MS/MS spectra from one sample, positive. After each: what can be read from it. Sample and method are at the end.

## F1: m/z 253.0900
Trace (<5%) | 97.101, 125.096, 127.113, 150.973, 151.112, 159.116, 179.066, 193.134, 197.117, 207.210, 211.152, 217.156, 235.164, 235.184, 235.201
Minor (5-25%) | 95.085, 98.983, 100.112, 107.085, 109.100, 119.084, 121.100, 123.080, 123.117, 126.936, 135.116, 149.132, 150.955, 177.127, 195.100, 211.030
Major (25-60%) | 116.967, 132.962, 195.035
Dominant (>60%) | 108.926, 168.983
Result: Fragments with one fitting formula: 149.132 C11H17+, 135.116 C10H15+, 123.117 C9H15+, 123.080 C8H11O+, 121.100 C9H13+, 119.084 C9H11+, 109.100 C8H13+, 107.085 C8H11+, 95.085 C7H11+. No formula scored well. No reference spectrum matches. tR 41.9 min.

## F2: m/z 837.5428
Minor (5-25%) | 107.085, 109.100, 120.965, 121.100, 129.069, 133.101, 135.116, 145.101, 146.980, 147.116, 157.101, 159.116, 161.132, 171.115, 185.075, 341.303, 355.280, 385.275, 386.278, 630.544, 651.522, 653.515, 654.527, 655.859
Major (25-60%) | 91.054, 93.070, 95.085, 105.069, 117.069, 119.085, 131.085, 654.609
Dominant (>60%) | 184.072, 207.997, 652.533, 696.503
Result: Composition C46H79NO10P+; not identified further. Class: Glycerophospholipids. The selected precursor is its M+1 isotope peak. (p = 0.98). tR 42.2 min.

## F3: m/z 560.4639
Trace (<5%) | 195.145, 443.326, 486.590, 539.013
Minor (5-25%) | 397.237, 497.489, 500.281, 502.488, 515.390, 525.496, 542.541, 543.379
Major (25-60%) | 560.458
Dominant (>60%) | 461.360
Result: Candidate ion formulas, none certain: C35H62NO4+ 0.09. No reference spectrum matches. tR 42.3 min.

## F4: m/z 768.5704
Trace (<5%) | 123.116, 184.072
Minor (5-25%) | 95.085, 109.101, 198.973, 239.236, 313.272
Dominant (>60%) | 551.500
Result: Fragments with one fitting formula: 109.101 C8H13+, 95.085 C7H11+. No formula scored well. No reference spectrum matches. tR 42.5 min.

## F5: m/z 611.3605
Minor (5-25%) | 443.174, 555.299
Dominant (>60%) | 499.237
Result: Best ion formula, uncertain: C40H52O3P+. Class: Benzene and substituted derivatives. (p = 0.66). tR 42.8 min.
Candidates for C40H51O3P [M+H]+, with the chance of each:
CC(C)(C)c1ccc(OP(Oc2ccc(-c3ccccc3)cc2)Oc2ccc(C(C)(C)C)cc2C(C)(C)C)c(C(C)(C)C)c1 (in silico) (0.10)
something else (0.90)
Peak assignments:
443.174: C28H28O3P+ loss of C12H24
499.237: C32H36O3P+ loss of C8H16
555.299: C36H44O3P+ loss of C4H8

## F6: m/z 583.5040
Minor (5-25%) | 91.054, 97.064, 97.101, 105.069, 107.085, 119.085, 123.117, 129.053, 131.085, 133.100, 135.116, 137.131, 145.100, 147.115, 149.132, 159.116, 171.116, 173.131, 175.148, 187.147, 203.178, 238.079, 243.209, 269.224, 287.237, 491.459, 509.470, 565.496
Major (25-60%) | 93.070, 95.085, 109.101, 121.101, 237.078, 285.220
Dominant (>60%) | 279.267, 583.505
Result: Best ion formula, uncertain: C39H67O3+. (p = 0.51). tR 43.0 min.
Peak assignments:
91.054: C7H7+
93.070: C7H9+
95.085: C7H11+
97.064: C6H9O+
97.101: C7H13+
105.069: C8H9+
107.085: C8H11+
109.101: C8H13+
119.085: C9H11+
121.101: C9H13+
123.117: C9H15+
129.053: C6H9O3+
131.085: C10H11+
133.100: C10H13+
135.116: C10H15+
137.131: C10H17+
145.100: C11H13+
147.115: C11H15+
149.132: C11H17+
159.116: C12H15+
171.116: C13H15+
173.131: C13H17+
175.148: C13H19+
187.147: C14H19+
203.178: C15H23+
243.209: C18H27+
269.224: C20H29+
279.267: C19H35O+
285.220: C20H29O+
287.237: C20H31O+
491.459: C36H59+ loss of C3H8O3
509.470: C36H61O+ loss of C3H6O2
565.496: C39H65O2+ loss of H2O
583.505: C39H67O3+ (precursor)

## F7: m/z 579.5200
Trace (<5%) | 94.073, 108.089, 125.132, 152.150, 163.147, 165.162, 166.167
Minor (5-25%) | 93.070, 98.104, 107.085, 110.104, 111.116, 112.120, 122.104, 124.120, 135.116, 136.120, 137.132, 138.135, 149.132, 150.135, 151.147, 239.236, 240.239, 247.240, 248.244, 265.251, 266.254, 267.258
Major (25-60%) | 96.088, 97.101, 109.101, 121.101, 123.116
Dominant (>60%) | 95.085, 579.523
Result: Fragments with one fitting formula: 165.162 C12H21+, 151.147 C11H19+, 149.132 C11H17+, 137.132 C10H17+, 135.116 C10H15+, 123.116 C9H15+, 121.101 C9H13+, 111.116 C8H15+, 109.101 C8H13+, 107.085 C8H11+, 97.101 C7H13+, 95.085 C7H11+, 93.070 C7H9+. No formula scored well. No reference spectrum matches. tR 43.5 min.

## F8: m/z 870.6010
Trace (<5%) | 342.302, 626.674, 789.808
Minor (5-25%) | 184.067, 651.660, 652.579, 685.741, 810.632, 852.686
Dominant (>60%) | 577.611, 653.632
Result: Best ion formula, uncertain: C44H89NO13P+. (p = 0.56). tR 43.8 min.
Peak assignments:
651.660: C43H87O3+
652.579: C40H79NO3P+

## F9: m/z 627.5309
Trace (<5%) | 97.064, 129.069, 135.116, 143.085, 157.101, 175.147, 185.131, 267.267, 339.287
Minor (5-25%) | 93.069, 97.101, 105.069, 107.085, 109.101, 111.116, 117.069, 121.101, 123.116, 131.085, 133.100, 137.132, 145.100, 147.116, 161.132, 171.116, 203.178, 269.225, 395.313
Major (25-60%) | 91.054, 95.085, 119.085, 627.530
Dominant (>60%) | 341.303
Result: Best ion formula, uncertain: C41H71O4+. tR 44.1 min.
Peak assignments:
91.054: C7H7+
93.069: C7H9+
95.085: C7H11+
97.064: C6H9O+
97.101: C7H13+
105.069: C8H9+
107.085: C8H11+
109.101: C8H13+
111.116: C8H15+
117.069: C9H9+
119.085: C9H11+
121.101: C9H13+
123.116: C9H15+
131.085: C10H11+
133.100: C10H13+
135.116: C10H15+
137.132: C10H17+
145.100: C11H13+
147.116: C11H15+
157.101: C12H13+
161.132: C12H17+
171.116: C13H15+
175.147: C13H19+
185.131: C14H17+
203.178: C15H23+
267.267: C18H35O+
269.225: C20H29+
341.303: C21H41O3+
395.313: C24H43O4+
627.530: C41H71O4+ (precursor)

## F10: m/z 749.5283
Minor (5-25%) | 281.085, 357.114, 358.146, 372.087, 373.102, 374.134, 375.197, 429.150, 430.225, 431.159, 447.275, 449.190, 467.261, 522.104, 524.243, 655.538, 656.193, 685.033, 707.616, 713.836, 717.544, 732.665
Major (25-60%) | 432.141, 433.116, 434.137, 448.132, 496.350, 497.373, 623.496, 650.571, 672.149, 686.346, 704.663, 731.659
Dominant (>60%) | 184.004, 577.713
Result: Best ion formula, uncertain: C40H78O10P+. This ion alone may not settle the call. Much of the strong signal is not assigned to this ion. tR 44.4 min.

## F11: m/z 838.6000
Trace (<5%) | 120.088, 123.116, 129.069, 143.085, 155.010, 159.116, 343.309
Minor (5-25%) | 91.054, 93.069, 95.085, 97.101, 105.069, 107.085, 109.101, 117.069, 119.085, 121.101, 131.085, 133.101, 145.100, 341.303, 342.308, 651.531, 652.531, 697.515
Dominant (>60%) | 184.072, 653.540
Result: Fragments with one fitting formula: 145.100 C11H13+, 133.101 C10H13+, 131.085 C10H11+, 121.101 C9H13+, 119.085 C9H11+, 117.069 C9H9+, 109.101 C8H13+, 107.085 C8H11+, 105.069 C8H9+, 97.101 C7H13+, 95.085 C7H11+, 93.069 C7H9+, 91.054 C7H7+. No formula scored well. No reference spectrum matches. tR 44.9 min.

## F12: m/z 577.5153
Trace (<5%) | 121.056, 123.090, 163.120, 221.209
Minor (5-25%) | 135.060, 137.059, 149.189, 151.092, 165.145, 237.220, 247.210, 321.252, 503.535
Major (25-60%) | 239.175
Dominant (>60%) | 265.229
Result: Composition C37H69O4+; not identified further. This scan alone may not settle the call. Much of the strong signal is not assigned to this ion. tR 45.0 min.

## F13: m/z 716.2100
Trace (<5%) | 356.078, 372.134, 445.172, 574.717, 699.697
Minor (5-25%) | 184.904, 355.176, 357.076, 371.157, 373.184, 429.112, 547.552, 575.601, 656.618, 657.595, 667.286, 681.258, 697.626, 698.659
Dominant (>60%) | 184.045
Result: Candidate ion formulas, none certain: C41H34NO11+ 0.14. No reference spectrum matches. tR 45.5 min.

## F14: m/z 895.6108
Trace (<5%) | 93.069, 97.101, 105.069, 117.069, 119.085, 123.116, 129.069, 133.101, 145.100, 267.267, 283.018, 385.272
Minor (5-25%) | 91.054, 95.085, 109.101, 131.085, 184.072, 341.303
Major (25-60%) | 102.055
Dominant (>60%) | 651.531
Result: A weak lead: PS 43:6, C49H84NO10P, [M+NH4]+. (p = 0.66). tR 45.5 min.
Peak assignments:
91.054: C7H7+
93.069: C7H9+
95.085: C7H11+
102.055: C4H8NO2+
105.069: C8H9+
109.101: C8H13+
117.069: C9H9+
119.085: C9H11+
131.085: C10H11+
184.072: C5H15NO4P+
267.267: C18H35O+
341.303: C21H41O3+

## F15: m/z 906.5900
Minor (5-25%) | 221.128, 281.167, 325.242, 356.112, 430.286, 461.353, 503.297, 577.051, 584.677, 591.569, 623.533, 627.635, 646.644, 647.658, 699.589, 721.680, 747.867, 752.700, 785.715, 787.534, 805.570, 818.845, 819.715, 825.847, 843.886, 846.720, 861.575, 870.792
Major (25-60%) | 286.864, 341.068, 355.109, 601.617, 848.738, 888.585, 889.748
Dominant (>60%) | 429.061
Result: Best ion formula, uncertain: C47H87NO13P+. The selected precursor is its M+2 isotope peak. tR 45.6 min.

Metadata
Organism or sample type: Mus musculus
MS platform: LTQ Orbitrap Velos
Preparation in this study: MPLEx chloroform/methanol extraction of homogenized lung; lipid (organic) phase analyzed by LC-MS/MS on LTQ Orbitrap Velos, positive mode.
Run details: method: lipidomics LC-MS/MS positive mode, LTQ Orbitrap Velos; time: 7 days; material: lung
Project: Mouse lung lipidome response to a wild type infectious clone of H7N9 Influenza virus and mutants
Tags: omics, lipidomics, H7N9
